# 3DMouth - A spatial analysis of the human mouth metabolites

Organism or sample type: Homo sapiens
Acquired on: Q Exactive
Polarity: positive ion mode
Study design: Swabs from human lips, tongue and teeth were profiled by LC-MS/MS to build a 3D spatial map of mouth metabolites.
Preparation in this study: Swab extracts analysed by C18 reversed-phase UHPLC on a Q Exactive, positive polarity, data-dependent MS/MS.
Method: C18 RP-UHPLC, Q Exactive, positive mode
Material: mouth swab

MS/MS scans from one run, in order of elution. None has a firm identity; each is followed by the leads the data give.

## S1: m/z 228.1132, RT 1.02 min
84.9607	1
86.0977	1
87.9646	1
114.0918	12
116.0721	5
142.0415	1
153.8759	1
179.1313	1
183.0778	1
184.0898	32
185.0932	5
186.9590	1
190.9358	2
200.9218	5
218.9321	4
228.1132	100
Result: Best ion formula, uncertain: C13H14N3O+.

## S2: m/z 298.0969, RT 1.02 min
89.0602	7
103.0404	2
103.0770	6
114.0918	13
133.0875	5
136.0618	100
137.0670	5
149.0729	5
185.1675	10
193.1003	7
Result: [M+H]+ of C11H15N5O3S, probably 5'-methylthioadenosine, CSCC1OC(n2cnc3c(N)ncnc32)C(O)C1O.
Chance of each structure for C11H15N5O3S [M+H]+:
5'-methylthioadenosine, CSCC1OC(n2cnc3c(N)ncnc32)C(O)C1O 73%
none of these 27%
Assigned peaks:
149.0729: C8H9N2O+
136.0618: C5H6N5+ protonated adenine
114.0918: C6H12NO+
103.0770: C5H11O2+

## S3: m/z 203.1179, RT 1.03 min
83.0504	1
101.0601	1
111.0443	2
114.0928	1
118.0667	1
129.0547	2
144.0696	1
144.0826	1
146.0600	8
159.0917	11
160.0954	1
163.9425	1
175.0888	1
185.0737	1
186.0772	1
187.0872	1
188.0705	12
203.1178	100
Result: Best ion formula, uncertain: C12H15N2O+. A better scan would help confirm this.
Assigned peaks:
203.1178: C12H15N2O+ (precursor)
187.0872: C11H11N2O+ (CH4 lost)
175.0888: C10H11N2O+ (C2H4 lost)
159.0917: C10H11N2+ (C2H4O lost)
146.0600: C9H8NO+ (C3H7N lost)
144.0826: C10H10N+ (C2H5NO lost)
118.0667: C8H8N+ (C4H7NO lost)
114.0928: C6H12NO+ (C6H3N lost)
83.0504: C5H7O+

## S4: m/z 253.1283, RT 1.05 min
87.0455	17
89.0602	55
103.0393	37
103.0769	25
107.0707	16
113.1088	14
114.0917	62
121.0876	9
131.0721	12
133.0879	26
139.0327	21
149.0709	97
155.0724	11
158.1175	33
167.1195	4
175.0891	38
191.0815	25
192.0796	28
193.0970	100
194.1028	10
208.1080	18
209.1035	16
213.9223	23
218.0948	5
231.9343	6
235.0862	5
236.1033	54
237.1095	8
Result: Precursor loses NH3 to 236.1033, CH3NO to 208.1080. Tentative formulas, best first: C11H17N4O3+ (86% of fragment height); C9H18N4NaO3+ (82% of fragment height). The first would be C11H16N4O3 as [M+H]+. Under C11H17N4O3+: peaks explained: 236.1033 C11H14N3O3+, 218.0948 C11H12N3O2+, 209.1035 C9H13N4O2+, 208.1080 C10H14N3O2+, 193.0970 C10H13N2O2+, 191.0815 C10H11N2O2+, 167.1195 C9H15N2O+, 158.1175 C8H16NO2+, 149.0709 C8H9N2O+, 131.0721 C6H11O3+, 121.0876 C5H13O3+, 114.0917 C6H12NO+, 113.1088 C6H13N2+, 107.0707 C4H11O3+, 103.0769 C5H11O2+, 103.0393 C4H7O3+, 87.0455 C4H7O2+.

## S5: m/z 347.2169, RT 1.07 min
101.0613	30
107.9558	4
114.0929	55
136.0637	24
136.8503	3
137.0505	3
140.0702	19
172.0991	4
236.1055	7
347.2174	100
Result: Fragments with one fitting formula: 101.0613 C5H9O2+. Tentative formulas, best first: C16H31N2O6+ (83% of fragment height).

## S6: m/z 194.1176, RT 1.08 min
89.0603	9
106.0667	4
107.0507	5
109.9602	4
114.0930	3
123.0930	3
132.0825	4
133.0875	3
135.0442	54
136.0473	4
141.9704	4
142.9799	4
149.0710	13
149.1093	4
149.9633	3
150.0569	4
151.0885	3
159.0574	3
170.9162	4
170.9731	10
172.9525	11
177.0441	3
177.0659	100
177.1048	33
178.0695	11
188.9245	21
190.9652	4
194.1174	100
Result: The ion is C11H16NO2+. Some main peaks are unassigned, so the spectrum may be mixed.

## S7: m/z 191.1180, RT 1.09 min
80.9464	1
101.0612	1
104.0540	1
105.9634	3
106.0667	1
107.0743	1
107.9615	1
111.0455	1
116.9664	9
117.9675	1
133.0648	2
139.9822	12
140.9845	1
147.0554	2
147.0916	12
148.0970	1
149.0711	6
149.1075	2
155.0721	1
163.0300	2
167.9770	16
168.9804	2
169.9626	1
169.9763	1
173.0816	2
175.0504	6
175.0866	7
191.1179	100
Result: Best ion formula, uncertain: C11H15N2O+. A better scan would help confirm this.

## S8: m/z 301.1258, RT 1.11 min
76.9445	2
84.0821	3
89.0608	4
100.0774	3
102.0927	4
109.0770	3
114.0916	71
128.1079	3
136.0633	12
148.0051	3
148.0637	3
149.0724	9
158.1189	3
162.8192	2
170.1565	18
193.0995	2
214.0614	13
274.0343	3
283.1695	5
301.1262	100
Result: C13H18N4NaO3+; most likely C13H18N4O3 as [M+Na]+. No structure assigned. This ion alone may not settle the call.
Assigned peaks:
301.1262: C13H18N4NaO3+ (precursor)
149.0724: C8H9N2O+
114.0916: C6H12NO+
109.0770: C6H9N2+
102.0927: C5H12NO+

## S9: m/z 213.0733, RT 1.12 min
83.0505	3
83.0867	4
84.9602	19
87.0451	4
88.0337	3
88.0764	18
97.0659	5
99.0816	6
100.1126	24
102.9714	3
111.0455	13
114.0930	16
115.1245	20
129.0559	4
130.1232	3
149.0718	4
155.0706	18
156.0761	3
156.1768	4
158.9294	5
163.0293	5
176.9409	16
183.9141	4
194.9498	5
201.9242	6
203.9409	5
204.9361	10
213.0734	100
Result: Best ion formula, uncertain: C8H14NaO5+. A better scan would help confirm this.

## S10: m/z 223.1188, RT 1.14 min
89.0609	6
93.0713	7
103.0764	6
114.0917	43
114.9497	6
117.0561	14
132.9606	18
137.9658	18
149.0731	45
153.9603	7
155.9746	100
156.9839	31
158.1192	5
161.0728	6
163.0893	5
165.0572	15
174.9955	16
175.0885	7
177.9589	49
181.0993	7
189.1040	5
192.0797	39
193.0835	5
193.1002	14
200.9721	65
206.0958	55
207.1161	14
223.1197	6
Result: Best ion formula, uncertain: C10H15N4O2+. Some main peaks are unassigned, so the spectrum may be mixed.

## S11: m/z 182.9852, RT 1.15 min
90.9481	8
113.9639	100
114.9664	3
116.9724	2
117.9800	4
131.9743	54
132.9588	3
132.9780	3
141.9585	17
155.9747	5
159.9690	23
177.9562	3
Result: Likely inorganic or metal-containing ion.

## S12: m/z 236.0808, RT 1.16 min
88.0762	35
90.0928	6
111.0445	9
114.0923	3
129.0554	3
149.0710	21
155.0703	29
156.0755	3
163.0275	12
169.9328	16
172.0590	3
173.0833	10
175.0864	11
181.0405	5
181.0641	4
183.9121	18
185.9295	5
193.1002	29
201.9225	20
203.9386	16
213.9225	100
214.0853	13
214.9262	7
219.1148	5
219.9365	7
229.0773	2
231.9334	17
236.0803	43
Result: Fragments with one fitting formula: 90.0928 C4H12NO+, 88.0762 C4H10NO+.

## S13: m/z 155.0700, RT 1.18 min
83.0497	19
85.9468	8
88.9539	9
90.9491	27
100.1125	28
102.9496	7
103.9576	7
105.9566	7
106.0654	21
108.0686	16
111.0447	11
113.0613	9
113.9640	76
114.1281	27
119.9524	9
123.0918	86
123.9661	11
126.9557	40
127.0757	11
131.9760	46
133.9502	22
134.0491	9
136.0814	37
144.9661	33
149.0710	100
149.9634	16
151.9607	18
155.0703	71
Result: Best ion formula, uncertain: C8H11O3+. Possibly formed in the source. Some main peaks are unassigned, so the spectrum may be mixed.

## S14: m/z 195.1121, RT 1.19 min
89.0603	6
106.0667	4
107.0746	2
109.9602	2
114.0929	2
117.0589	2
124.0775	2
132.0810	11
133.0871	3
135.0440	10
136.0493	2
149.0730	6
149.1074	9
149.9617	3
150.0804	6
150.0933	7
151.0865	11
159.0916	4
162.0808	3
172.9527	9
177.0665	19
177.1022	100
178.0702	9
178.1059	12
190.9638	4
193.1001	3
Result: Precursor loses H2O to 177.1022. Tentative formulas, best first: C10H15N2O2+ (65% of fragment height). The first would be C10H14N2O2 as [M+H]+. Under C10H15N2O2+: main product ions: 177.1022 C10H13N2O+, 159.0916 C10H11N2+, 151.0865 C8H11N2O+, 150.0933 C9H12NO+, 149.1074 C9H13N2+, 149.0730 C8H9N2O+, 135.0440 C8H7O2+, 132.0810 C9H10N+, 106.0667 C7H8N+.

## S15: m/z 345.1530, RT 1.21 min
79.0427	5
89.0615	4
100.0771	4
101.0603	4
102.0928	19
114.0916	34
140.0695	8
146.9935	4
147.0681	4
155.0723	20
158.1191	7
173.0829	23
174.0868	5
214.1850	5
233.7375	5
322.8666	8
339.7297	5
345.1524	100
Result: Best ion formula, uncertain: C16H25O8+. This ion alone may not settle the call.
